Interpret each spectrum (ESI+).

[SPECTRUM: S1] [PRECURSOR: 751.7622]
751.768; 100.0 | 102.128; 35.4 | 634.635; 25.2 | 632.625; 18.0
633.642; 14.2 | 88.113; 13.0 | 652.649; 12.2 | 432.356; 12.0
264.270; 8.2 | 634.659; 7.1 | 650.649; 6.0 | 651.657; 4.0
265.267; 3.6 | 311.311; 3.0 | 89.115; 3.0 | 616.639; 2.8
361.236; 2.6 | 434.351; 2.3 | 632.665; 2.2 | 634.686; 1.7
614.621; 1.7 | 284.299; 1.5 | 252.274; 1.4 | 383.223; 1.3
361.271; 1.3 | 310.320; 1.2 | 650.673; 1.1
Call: Fragments with one fitting formula: 102.128 C6H16N+, 88.113 C5H14N+. Eluted at 8.9 min.

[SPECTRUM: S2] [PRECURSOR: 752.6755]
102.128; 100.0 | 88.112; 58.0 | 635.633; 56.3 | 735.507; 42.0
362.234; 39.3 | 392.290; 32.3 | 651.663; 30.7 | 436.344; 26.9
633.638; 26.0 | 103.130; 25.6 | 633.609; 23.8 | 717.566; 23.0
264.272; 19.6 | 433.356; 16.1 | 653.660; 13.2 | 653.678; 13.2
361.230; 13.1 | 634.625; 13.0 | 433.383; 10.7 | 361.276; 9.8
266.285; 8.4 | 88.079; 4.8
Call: Best ion formula, uncertain: C46H90NO6+. This scan alone may not settle the call. Eluted at 8.9 min.

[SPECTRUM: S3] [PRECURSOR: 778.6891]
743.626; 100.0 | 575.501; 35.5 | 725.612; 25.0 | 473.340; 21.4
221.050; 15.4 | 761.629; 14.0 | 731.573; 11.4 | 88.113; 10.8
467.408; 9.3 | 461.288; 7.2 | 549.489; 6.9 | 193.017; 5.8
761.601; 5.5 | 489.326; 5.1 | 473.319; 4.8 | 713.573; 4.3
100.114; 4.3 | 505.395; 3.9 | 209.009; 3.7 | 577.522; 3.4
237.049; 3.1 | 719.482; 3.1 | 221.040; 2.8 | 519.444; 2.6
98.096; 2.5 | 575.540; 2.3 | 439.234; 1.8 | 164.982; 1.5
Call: The ion is C48H92NO6+. This scan alone may not settle the call. Eluted at 8.9 min.

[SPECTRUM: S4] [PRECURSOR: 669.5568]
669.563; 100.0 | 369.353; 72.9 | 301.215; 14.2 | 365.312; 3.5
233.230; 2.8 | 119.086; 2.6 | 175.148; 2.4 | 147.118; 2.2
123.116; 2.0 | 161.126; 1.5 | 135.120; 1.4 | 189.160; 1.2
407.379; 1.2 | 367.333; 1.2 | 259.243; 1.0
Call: Tentatively the lipid CE 18:3 (C45H74O2, [M+Na]+). This ion alone may not settle the call. Estimated probability 0.55. Eluted at 9.0 min.
Fragment ions: 301.215: C18H30NaO2+ | 369.353: C27H45+ | 669.563: C45H74NaO2+ precursor

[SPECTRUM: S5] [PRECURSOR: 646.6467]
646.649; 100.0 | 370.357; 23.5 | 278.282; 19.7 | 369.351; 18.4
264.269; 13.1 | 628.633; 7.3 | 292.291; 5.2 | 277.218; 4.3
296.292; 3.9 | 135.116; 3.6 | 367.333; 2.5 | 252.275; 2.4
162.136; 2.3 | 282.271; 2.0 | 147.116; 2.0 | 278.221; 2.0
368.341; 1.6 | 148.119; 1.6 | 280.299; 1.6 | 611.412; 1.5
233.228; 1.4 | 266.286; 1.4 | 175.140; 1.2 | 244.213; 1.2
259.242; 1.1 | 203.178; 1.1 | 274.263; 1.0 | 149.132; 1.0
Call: The ion is C43H84NO2+. This scan alone may not settle the call. Eluted at 9.0 min.

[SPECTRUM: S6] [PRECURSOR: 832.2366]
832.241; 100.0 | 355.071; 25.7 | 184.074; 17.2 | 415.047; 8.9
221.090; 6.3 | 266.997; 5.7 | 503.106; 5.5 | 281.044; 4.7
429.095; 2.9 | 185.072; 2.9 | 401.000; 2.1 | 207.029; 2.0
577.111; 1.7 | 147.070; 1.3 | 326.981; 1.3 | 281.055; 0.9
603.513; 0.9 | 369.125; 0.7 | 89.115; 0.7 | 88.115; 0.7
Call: Likely siloxane background ion. This scan alone may not settle the call. Estimated probability 0.92. Eluted at 9.1 min.

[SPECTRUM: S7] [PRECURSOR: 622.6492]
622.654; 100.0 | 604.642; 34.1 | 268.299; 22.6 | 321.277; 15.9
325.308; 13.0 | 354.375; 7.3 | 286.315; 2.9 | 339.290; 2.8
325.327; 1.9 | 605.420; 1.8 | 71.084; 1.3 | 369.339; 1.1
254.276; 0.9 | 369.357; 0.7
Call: The ion is C41H84NO2+. This scan alone may not settle the call. Eluted at 9.1 min.

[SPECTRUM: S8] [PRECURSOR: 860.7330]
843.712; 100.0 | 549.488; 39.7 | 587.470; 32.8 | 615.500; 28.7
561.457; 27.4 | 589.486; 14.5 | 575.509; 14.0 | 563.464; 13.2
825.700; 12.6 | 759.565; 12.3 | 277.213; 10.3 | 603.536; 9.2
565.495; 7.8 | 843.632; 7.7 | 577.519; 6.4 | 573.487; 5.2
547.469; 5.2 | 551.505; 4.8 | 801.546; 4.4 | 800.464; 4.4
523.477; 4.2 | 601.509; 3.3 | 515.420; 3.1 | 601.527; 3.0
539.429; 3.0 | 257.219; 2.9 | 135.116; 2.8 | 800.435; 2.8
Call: Best ion formula, uncertain: C53H98NO7+. Eluted at 9.1 min.
Fragment ions: 549.488: C35H65O4+ | 551.505: C35H67O4+ | 573.487: C37H65O4+ | 577.519: C37H69O4+ | 587.470: C37H63O5+ | 589.486: C37H65O5+ | 603.536: C39H71O4+ | 615.500: C39H67O5+ | 825.700: C53H93O6+ loss of H2O + NH3 | 843.712: C53H95O7+ loss of NH3

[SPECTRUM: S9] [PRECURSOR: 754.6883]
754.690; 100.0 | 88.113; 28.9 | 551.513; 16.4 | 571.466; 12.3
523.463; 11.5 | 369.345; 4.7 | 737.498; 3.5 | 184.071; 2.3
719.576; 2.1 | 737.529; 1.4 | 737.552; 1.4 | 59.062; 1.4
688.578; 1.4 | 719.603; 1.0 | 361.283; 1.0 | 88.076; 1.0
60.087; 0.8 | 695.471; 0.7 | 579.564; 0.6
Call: Best ion formula, uncertain: C46H92NO6+. This scan alone may not settle the call. Eluted at 9.1 min.

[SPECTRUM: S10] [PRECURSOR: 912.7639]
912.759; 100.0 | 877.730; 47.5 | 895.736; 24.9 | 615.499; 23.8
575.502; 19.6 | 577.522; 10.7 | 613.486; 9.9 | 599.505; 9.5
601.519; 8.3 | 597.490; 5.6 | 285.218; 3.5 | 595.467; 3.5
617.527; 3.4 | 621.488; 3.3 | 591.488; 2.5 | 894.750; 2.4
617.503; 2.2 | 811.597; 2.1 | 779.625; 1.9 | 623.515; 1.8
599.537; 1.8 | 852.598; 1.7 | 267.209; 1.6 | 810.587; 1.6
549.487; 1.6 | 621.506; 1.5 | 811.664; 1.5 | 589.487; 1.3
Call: Losses from the precursor: H2O + NH3 to 877.730. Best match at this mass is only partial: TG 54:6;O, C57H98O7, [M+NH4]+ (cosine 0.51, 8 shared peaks). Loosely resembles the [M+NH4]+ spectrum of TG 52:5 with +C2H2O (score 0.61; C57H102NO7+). Eluted at 9.1 min.

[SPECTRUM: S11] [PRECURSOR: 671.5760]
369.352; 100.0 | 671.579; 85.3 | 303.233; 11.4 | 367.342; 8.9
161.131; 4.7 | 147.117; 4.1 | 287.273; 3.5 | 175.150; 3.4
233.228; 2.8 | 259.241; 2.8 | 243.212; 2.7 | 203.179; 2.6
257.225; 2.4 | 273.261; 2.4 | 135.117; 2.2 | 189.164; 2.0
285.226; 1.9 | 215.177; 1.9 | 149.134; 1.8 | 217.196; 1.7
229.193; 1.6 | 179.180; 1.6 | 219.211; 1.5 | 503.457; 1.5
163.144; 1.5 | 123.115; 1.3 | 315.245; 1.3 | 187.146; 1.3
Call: Probably CE 20:5, C47H74O2, as [M+H]+. Estimated probability 0.75. Eluted at 9.2 min.
Fragment ions: 147.117: C11H15+ | 303.233: C20H31O2+ | 369.352: C27H45+ | 671.579: C47H75O2+ precursor

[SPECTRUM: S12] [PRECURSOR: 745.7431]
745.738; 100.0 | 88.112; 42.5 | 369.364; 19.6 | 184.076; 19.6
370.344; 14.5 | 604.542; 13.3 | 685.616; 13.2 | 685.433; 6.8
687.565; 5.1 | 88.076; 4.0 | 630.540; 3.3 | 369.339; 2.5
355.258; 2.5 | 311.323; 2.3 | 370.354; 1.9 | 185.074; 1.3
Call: Fragments with one fitting formula: 88.112 C5H14N+, 88.076 C4H10NO+. Eluted at 9.2 min.

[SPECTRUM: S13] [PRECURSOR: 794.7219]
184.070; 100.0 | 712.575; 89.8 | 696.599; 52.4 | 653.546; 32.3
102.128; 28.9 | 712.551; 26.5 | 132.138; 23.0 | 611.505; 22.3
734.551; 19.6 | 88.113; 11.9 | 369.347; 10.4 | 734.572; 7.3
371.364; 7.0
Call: Fragments with one fitting formula: 132.138 C7H18NO+, 102.128 C6H16N+. Eluted at 9.2 min.

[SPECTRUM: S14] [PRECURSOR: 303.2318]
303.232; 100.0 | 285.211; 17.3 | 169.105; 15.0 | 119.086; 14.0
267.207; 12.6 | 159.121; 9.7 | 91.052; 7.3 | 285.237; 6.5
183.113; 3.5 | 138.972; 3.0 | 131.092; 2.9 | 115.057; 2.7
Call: Best ion formula, uncertain: C20H31O2+. Eluted at 9.2 min.

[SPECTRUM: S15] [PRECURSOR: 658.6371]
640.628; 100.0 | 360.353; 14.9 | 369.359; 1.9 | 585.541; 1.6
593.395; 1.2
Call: Losses from the precursor: H2O to 640.628. Tentative formulas, best first: C40H84NO5+ (57% of fragment height). Eluted at 9.2 min.

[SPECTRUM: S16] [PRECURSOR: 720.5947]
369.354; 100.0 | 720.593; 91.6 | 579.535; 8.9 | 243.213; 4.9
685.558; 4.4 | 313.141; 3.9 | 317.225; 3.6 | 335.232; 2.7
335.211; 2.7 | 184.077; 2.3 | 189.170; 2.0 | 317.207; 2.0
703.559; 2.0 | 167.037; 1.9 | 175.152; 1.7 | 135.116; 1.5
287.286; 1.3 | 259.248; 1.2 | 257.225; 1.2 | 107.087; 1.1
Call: [M+NH4]+ of C47H74O4; best candidate, uncertain: CCCCCC(O)C=CC1C(=O)C=CC1CC=CCCCC(=O)OC1CCC2(C)C(=CCC3C2CCC2(C)C(C(C)CCCC(C)C)CCC32)C1. Class: Steroids and steroid derivatives. Estimated probability 0.70. Eluted at 9.3 min.
Chance of each structure for C47H74O4 [M+NH4]+: 70% CCCCCC(O)C=CC1C(=O)C=CC1CC=CCCCC(=O)OC1CCC2(C)C(=CCC3C2CCC2(C)C(C(C)CCCC(C)C)CCC32)C1 | 30% something else
Fragment ions: 369.354: C27H45+ | 579.535: C37H71O4+ loss of C10H7N | 685.558: C47H73O3+ loss of H2O + NH3 | 720.593: C47H78NO4+ precursor

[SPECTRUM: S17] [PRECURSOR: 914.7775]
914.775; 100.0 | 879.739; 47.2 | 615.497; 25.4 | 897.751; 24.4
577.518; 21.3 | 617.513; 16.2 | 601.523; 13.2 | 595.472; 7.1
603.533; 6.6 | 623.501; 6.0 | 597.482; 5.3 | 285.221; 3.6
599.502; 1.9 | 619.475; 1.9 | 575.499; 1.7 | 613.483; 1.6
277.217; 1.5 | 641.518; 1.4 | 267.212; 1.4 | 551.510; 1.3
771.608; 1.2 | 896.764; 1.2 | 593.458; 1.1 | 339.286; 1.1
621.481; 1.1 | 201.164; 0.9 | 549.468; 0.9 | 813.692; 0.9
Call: Losses from the precursor: NH3 to 897.751. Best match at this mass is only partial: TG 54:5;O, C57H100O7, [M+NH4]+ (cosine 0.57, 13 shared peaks). Eluted at 9.4 min.

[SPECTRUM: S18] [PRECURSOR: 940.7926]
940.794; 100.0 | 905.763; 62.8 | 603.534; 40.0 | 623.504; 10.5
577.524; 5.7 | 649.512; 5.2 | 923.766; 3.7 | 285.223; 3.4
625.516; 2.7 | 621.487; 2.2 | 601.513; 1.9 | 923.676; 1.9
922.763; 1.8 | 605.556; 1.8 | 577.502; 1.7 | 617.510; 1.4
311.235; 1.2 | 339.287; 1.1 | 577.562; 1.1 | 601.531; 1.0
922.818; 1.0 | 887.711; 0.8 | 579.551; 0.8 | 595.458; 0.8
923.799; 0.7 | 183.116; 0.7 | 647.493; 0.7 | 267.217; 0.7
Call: Best ion formula, uncertain: C59H106NO7+. Eluted at 9.4 min.
Fragment ions: 285.223: C20H29O+ | 603.534: C39H71O4+ | 623.504: C41H67O4+ | 905.763: C59H101O6+ loss of H2O + NH3 | 940.794: C59H106NO7+ precursor

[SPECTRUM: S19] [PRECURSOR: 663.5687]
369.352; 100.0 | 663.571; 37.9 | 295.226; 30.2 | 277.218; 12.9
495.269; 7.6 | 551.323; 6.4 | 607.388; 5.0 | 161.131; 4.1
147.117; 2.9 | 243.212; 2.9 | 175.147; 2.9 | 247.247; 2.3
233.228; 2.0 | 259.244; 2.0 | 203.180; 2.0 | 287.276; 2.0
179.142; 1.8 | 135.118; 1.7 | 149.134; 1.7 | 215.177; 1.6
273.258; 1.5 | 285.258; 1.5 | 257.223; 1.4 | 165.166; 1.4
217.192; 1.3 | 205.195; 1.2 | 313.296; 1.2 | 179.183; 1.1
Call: Ion C45H75O3+, likely [M+H]+ of C45H74O3; structure open. This scan alone may not settle the call. Estimated probability 0.81. Eluted at 9.5 min.
Fragment ions: 369.352: C27H45+ | 663.571: C45H75O3+ precursor

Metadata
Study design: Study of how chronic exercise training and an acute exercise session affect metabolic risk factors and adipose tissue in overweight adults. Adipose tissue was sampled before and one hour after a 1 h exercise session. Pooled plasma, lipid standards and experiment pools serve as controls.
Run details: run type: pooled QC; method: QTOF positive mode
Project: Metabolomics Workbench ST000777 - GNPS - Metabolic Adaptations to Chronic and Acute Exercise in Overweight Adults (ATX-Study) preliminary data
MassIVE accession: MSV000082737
